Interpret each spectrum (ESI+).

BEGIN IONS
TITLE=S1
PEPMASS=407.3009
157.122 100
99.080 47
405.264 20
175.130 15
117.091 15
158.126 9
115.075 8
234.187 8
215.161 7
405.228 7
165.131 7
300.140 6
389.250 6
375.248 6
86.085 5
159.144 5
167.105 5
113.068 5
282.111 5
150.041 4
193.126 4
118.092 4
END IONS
Tentative composition C21H43O7+. Likely class: Organooxygen compounds. Estimated probability 0.57. Elutes at 287 s.
Ranked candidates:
  PPG (7), CC(O)COC(C)COC(C)COC(C)COC(C)COC(C)COC(C)CO as [M+H-H2O]+ 30%
  C=CCOCC(C)OCC(C)OCC(C)OCC(C)OCC(C)OCC(C)O as [M+H]+ 10%
  CCC(C)(C)C(=O)OCC(C)OCC(C)OCC(C)OCC(C)OCC(C)O as [M+H]+ 3%
  none of these 57%
Fragment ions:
  157.122 = C9H17O2+
  117.091 = C6H13O2+
  115.075 = C6H11O2+
  99.080 = C6H11O+

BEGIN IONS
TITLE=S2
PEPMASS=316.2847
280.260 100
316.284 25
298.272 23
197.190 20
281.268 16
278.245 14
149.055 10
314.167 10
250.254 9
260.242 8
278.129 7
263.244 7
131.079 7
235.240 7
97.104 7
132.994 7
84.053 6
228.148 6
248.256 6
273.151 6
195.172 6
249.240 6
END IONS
Composition C18H38NO3+; not identified further. Elutes at 285 s.

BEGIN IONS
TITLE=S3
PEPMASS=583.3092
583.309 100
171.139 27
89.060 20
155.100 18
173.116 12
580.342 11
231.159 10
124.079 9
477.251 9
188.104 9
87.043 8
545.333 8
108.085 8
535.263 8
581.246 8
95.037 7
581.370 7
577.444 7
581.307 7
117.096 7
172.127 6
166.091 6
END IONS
Tentative composition C28H48NaO11+. Another ion of the same compound would help confirm this. Elutes at 288 s.

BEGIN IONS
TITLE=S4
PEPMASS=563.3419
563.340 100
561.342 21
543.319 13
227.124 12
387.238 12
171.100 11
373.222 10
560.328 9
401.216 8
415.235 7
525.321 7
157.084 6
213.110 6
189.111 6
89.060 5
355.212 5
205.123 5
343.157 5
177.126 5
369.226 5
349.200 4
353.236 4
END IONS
Tentative composition C26H52NaO11+. Another ion of the same compound would help confirm this. Elutes at 288 s.

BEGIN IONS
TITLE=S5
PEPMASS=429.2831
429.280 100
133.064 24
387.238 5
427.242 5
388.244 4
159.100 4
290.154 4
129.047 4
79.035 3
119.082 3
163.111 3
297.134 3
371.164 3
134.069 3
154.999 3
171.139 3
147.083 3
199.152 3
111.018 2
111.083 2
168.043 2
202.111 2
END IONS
Tentative composition C21H42NaO7+. Another ion of the same compound would help confirm this. Elutes at 285 s.

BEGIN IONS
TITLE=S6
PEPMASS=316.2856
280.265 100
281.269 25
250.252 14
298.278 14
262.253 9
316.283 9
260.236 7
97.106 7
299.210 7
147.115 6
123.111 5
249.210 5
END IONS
Composition C18H38NO3+; not identified further. Estimated probability 0.96. Elutes at 286 s.
Ranked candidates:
  FA 18:1+1O, CCCCCCCCC1OC1CCCCCCCC(=O)O as [M+NH4]+ 26%
  Prosopine, CC(O)CCCCCCCCCCC1CCC(O)C(CO)N1 as [M+H]+ 8%
  none of these 66%
Fragment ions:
  316.283 = C18H38NO3+ (precursor)
  280.265 = C18H34NO+ loss of 2 H2O
  262.253 = C18H32N+ loss of 3 H2O
  250.252 = C17H32N+ loss of CH6O3

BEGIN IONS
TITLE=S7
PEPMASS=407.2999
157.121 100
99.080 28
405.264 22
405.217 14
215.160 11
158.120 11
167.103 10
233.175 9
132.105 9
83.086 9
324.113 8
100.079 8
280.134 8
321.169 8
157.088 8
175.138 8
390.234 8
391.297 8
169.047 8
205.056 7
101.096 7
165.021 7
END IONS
Tentative composition C21H43O7+. Estimated probability 0.80. Elutes at 287 s.
Ranked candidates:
  C=CCOCC(C)OCC(C)OCC(C)OCC(C)OCC(C)OCC(C)O as [M+H]+ 21%
  PPG (7), CC(O)COC(C)COC(C)COC(C)COC(C)COC(C)COC(C)CO as [M+H-H2O]+ 18%
  CCC(C)(C)C(=O)OCC(C)OCC(C)OCC(C)OCC(C)OCC(C)O as [M+H]+ 8%
  C=C(C)OCC(C)OCC(C)OCC(C)OCC(C)OCC(C)OCC(C)O as [M+H]+ (in silico) 4%
  none of these 49%
Fragment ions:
  233.175 = C12H25O4+
  157.121 = C9H17O2+
  101.096 = C6H13O+
  99.080 = C6H11O+
  83.086 = C6H11+

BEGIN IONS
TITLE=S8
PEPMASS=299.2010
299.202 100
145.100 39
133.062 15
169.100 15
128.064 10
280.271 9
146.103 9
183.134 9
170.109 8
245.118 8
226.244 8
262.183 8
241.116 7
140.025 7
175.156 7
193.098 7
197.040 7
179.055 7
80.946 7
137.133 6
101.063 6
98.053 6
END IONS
Composition C20H27O2+; not identified further. Elutes at 285 s.
